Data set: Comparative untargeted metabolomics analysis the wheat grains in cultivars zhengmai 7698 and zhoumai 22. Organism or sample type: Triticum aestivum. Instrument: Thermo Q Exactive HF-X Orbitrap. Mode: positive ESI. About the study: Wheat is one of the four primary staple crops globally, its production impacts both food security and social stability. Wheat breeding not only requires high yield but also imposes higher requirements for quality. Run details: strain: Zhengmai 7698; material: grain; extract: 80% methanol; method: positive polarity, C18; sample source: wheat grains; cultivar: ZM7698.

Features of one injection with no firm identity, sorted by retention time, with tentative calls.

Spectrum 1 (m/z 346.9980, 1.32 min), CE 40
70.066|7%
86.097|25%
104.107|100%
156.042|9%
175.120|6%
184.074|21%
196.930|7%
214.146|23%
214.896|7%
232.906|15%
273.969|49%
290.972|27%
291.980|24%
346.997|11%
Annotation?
Fragments with one fitting formula: 104.107 C5H14NO+, 86.097 C5H12N+, 70.066 C4H8N+. Formula: undetermined. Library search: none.

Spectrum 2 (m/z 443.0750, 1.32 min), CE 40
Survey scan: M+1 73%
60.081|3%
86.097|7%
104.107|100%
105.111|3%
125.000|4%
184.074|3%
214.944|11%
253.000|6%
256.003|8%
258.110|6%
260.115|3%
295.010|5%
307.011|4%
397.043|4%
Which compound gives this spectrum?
Fragments with one fitting formula: 104.107 C5H14NO+, 86.097 C5H12N+. Formula: undetermined. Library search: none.

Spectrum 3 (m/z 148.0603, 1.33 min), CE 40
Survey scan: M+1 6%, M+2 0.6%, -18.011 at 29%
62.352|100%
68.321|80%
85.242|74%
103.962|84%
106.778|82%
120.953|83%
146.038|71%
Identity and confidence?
Tentative composition C5H10NO4+. Much of the strong signal is not assigned to this ion.

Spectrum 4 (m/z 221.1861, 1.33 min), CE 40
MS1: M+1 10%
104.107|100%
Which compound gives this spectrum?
Fragments with one fitting formula: 104.107 C5H14NO+. Tentative formulas, best first: C10H25N2O3+ (87% of fragment height). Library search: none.

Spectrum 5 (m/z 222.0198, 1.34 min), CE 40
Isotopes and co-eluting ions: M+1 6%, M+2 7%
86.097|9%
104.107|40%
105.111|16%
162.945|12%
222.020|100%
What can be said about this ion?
Ion formula C5H13KNO4S+; adduct and structure open. Another ion of the same compound would help confirm this.

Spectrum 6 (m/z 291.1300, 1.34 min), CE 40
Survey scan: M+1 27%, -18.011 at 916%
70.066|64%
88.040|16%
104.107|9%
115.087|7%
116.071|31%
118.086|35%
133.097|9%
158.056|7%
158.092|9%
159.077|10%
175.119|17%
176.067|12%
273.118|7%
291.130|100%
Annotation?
[M+H]+ of C10H18N4O6; best candidate, uncertain: Argininosuccinic acid, N=C(NCCCC(N)C(=O)O)NC(CC(=O)O)C(=O)O. Class: Carboxylic acids and derivatives.
Peak formulas, by exact mass: 70.066 C4H8N+; 88.040 C3H6NO2+; 104.107 C5H14NO+; 115.087 C5H11N2O+; 116.071 C5H10NO2+; 118.086 C5H12NO2+; 133.097 C5H13N2O2+; 158.056 C5H8N3O3+; 158.092 C6H12N3O2+; 159.077 C6H11N2O3+; 175.119 C6H15N4O2+; 176.067 C5H10N3O4+; 291.130 C10H19N4O6+ precursor
Structure candidates for C10H18N4O6 [M+H]+, most likely first: 0.54 Argininosuccinic acid, N=C(NCCCC(N)C(=O)O)NC(CC(=O)O)C(=O)O; 0.03 N=C(N)N(CCCC(N)C(=O)O)C(CC(=O)O)C(=O)O; 0.43 other

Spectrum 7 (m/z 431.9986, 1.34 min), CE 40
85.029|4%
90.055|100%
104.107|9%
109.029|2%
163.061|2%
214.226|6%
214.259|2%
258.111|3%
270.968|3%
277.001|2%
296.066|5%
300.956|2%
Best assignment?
Fragments with one fitting formula: 104.107 C5H14NO+, 90.055 C3H8NO2+. Formula: undetermined. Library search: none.

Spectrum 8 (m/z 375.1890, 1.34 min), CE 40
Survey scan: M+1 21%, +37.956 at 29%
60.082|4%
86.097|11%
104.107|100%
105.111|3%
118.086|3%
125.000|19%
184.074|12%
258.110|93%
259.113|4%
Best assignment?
Fragments with one fitting formula: 104.107 C5H14NO+, 86.097 C5H12N+. Formula: undetermined. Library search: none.

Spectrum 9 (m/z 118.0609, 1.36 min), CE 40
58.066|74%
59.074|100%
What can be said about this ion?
Likely formula C3H7N3O2 ([M+H]+, ion C3H8N3O2+). The spectrum may be mixed.

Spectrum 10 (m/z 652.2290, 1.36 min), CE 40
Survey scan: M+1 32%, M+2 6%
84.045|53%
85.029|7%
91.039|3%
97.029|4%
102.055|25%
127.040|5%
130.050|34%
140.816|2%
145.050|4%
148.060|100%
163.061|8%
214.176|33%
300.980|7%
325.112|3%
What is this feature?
Fragments with one fitting formula: 130.050 C5H8NO3+, 127.040 C6H7O3+, 102.055 C4H8NO2+, 85.029 C4H5O2+, 84.045 C4H6NO+. Formula: undetermined. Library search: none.

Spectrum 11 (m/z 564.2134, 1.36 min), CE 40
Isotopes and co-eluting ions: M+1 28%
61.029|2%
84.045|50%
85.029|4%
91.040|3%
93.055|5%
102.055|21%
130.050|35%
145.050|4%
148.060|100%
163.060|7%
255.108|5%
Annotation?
Fragments with one fitting formula: 130.050 C5H8NO3+, 102.055 C4H8NO2+, 93.055 C3H9O3+, 84.045 C4H6NO+. Tentative formulas, best first: C33H30N3O6+ (93% of fragment height). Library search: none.

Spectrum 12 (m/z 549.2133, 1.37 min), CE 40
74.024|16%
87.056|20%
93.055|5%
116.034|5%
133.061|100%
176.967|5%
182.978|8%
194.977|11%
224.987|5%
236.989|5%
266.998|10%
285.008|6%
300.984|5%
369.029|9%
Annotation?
Fragments with one fitting formula: 116.034 C4H6NO3+, 87.056 C3H7N2O+, 74.024 C2H4NO2+. Formula: undetermined. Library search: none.

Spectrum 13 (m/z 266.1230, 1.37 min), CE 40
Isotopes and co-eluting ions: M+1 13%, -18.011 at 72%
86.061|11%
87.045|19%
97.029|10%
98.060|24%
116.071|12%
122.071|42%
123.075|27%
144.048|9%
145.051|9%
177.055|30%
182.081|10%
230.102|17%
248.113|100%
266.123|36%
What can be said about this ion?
Tentatively 1-[(3-carboxypropyl)amino]-1-deoxy-fructofuranose, O=C(O)CCCNCC1(O)OC(CO)C(O)C1O or a related isomer (C10H19NO7, [M+H]+). Class: Carboxylic acids and derivatives.
Peak formulas, by exact mass: 86.061 C4H8NO+; 87.045 C4H7O2+; 97.029 C5H5O2+; 98.060 C5H8NO+; 116.071 C5H10NO2+; 177.055 C10H9O3+ (loss of H11NO4); 182.081 C9H12NO3+ (loss of CH8O4); 230.102 C10H16NO5+ (loss of 2 H2O); 248.113 C10H18NO6+ (loss of H2O); 266.123 C10H20NO7+ precursor
Structure candidates for C10H19NO7 [M+H]+, most likely first: 0.37 1-[(3-carboxypropyl)amino]-1-deoxy-fructofuranose, O=C(O)CCCNCC1(O)OC(CO)C(O)C1O; 0.03 O=C(O)CCCNCC1(O)OCC(O)C(O)C1O; 0.60 other

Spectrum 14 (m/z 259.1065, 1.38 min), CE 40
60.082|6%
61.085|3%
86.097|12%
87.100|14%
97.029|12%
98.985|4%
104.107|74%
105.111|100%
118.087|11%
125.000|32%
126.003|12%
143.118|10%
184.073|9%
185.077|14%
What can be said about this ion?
Mass differences fit C2H8NO4P to 118.087. Fragments with one fitting formula: 118.087 C5H12NO2+, 104.107 C5H14NO+, 97.029 C5H5O2+, 86.097 C5H12N+, 60.082 C3H10N+. Formula: undetermined. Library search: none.

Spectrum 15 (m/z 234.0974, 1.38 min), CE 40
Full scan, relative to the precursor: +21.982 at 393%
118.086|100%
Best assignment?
Tentative composition C9H16NO6+.
Peak formulas, by exact mass: 118.086 C5H12NO2+

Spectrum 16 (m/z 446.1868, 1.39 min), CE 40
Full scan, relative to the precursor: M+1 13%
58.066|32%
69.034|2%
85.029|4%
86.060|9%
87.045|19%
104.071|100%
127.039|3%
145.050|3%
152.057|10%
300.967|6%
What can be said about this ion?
Tentative formulas, best first: C16H32NO13+ (81% of fragment height). Assuming C16H32NO13+: assigned ions: 152.057 C4H10NO5+, 87.045 C4H7O2+. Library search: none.

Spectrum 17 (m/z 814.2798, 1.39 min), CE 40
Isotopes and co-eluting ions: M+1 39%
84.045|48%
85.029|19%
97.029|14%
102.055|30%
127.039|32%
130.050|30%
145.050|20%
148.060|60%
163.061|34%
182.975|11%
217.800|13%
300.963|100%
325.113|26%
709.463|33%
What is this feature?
Fragments with one fitting formula: 163.061 C6H11O5+, 130.050 C5H8NO3+, 127.039 C6H7O3+, 102.055 C4H8NO2+, 97.029 C5H5O2+, 85.029 C4H5O2+, 84.045 C4H6NO+. Formula: undetermined. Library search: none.

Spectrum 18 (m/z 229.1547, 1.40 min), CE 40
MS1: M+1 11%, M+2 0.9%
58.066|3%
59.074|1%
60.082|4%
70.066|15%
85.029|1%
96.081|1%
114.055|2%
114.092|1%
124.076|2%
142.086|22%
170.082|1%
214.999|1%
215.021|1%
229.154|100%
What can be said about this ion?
Likely Tmap, CC(C(=O)N1CCCC1C(=O)[O-])[N+](C)(C)C (C11H21N2O3, [M]+). Class: Carboxylic acids and derivatives.
Peak formulas, by exact mass: 58.066 C3H8N+; 60.082 C3H10N+ protonated trimethylamine; 70.066 C4H8N+ pyrrolinium (proline/pyrrolidine immonium); 114.055 C5H8NO2+; 114.092 C6H12NO+; 124.076 C7H10NO+; 142.086 C7H12NO2+ (loss of C4H9NO); 170.082 C8H12NO3+ (loss of C3H9N); 229.154 C11H21N2O3+ precursor
Structure candidates for C11H20N2O3 [M]+, most likely first: 0.70 Tmap, CC(C(=O)N1CCCC1C(=O)[O-])[N+](C)(C)C; 0.30 other

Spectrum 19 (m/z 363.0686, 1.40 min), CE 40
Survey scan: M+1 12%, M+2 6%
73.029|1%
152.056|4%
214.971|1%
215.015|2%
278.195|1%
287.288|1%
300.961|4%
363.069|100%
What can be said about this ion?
Tentative composition C15H16NaO9+. Another ion of the same compound would help confirm this.

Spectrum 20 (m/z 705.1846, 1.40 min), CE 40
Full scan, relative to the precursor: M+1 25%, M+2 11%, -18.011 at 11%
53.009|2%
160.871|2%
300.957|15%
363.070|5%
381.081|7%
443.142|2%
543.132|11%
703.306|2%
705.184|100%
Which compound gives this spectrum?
Ion formula C27H38NaO20+; adduct and structure open. This scan alone may not settle the call.
Peak formulas, by exact mass: 363.070 C15H16NaO9+; 381.081 C15H18NaO10+; 443.142 C16H27O14+; 543.132 C21H28NaO15+; 705.184 C27H38NaO20+ precursor

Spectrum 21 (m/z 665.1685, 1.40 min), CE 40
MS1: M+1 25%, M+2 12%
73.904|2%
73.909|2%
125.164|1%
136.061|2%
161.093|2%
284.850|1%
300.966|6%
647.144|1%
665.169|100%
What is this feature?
Ion formula C25H38KO18+; adduct and structure open. Another ion of the same compound would help confirm this.

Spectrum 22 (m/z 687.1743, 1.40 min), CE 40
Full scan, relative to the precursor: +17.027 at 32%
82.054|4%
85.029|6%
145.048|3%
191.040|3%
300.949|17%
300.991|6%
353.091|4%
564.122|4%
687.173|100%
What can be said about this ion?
Tentative composition C27H36NaO19+. This scan alone may not settle the call.

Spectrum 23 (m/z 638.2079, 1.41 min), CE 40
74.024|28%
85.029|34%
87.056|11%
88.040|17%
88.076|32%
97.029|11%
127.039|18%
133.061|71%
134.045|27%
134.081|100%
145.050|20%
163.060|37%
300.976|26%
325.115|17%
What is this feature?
Fragments with one fitting formula: 134.081 C5H12NO3+, 127.039 C6H7O3+, 97.029 C5H5O2+, 88.076 C4H10NO+, 88.040 C3H6NO2+, 87.056 C3H7N2O+, 85.029 C4H5O2+, 74.024 C2H4NO2+. Formula: undetermined. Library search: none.

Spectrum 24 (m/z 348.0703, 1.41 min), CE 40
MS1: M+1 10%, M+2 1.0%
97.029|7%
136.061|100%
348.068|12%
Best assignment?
Likely adenosine 5'-monophosphate, Nc1ncnc2c1ncn2C1OC(COP(=O)(O)O)C(O)C1O (C10H14N5O7P, [M+H]+). Class: Purine nucleotides.
Peak formulas, by exact mass: 97.029 C5H5O2+; 348.068 C10H15N5O7P+ precursor
Structure candidates for C10H14N5O7P [M+H]+, most likely first: 0.79 adenosine 5'-monophosphate, Nc1ncnc2c1ncn2C1OC(COP(=O)(O)O)C(O)C1O; 0.05 2'-Adenylic acid, Nc1ncnc2c1ncn2C1OC(CO)C(O)C1OP(=O)(O)O; 0.04 3'-AMP, Nc1ncnc2c1ncn2C1OC(CO)C(OP(=O)(O)O)C1O; 0.03 7-(5-O-phosphono-ribofuranosyl)-7H-purin-2-amine, N=c1nc2ncn(C3OC(COP(=O)(O)O)C(O)C3O)c2c[nH]1; 0.09 other

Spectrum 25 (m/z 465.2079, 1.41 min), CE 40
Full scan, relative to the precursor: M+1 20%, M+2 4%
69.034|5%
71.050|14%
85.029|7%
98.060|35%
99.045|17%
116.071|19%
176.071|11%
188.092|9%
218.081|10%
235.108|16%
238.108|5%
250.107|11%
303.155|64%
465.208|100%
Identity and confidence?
Tentatively COC1=C(NC(CCC(N)=O)COC2OC(CO)C(O)C(O)C2O)CC(O)(CO)CC1=O or a related isomer (C19H32N2O11, [M+H]+).
Peak formulas, by exact mass: 69.034 C4H5O+; 71.050 C4H7O+; 85.029 C4H5O2+; 98.060 C5H8NO+; 99.045 C5H7O2+; 116.071 C5H10NO2+; 176.071 C10H10NO2+; 188.092 C8H14NO4+; 218.081 C12H12NO3+; 235.108 C12H15N2O3+; 238.108 C12H16NO4+; 250.107 C13H16NO4+; 303.155 C13H23N2O6+; 465.208 C19H33N2O11+ precursor
Structure candidates for C19H32N2O11 [M+H]+, most likely first: 0.26 COC1=C(NC(CCC(N)=O)COC2OC(CO)C(O)C(O)C2O)CC(O)(CO)CC1=O; 0.13 COC1=C(NC(CCC(N)=O)COC2C(CO)OC(O)C(O)C2O)CC(O)(CO)CC1=O; 0.61 other

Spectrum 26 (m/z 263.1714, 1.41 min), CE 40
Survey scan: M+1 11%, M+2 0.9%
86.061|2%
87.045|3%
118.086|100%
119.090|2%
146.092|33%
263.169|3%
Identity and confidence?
Tentative formulas, best first: C10H23N4O4+ (94% of fragment height). The first would be C10H22N4O4 as [M+H]+. Assuming C10H23N4O4+: fragments: 146.092 C5H12N3O2+, 118.086 C5H12NO2+. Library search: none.

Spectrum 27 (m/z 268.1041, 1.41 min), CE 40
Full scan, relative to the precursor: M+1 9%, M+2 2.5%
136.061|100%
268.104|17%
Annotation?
[M+H]+ of C10H13N5O4; probably Adenosine, Nc1ncnc2c1ncn2C1OC(CO)C(O)C1O or a near isomer.
Structure candidates for C10H13N5O4 [M+H]+, most likely first: 0.45 Adenosine, Nc1ncnc2c1ncn2C1OC(CO)C(O)C1O; 0.55 other

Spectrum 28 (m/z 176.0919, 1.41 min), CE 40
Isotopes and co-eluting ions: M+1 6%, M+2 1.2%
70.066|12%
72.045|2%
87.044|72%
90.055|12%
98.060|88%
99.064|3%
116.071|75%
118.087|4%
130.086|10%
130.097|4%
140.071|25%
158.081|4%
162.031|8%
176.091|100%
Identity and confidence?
Likely Spermidic acid, O=C(O)CCCNCCC(=O)O (C7H13NO4, [M+H]+). Class: Carboxylic acids and derivatives.
Peak formulas, by exact mass: 70.066 C4H8N+; 87.044 C4H7O2+ (loss of C3H7NO2); 90.055 C3H8NO2+ (loss of C4H6O2); 98.060 C5H8NO+ (loss of C2H6O3); 116.071 C5H10NO2+ (loss of C2H4O2); 118.087 C5H12NO2+ (loss of C2H2O2); 130.086 C6H12NO2+ (loss of CH2O2); 140.071 C7H10NO2+ (loss of 2 H2O); 176.091 C7H14NO4+ precursor
Structure candidates for C7H13NO4 [M+H]+, most likely first: 0.71 Spermidic acid, O=C(O)CCCNCCC(=O)O; 0.29 other

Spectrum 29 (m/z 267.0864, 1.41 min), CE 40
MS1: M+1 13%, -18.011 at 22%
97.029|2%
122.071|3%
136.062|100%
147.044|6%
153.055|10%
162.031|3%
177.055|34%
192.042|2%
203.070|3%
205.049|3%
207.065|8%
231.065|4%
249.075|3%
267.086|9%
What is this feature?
Tentative composition C13H15O6+. Another ion of the same compound would help confirm this. Much of the strong signal is not assigned to this ion.
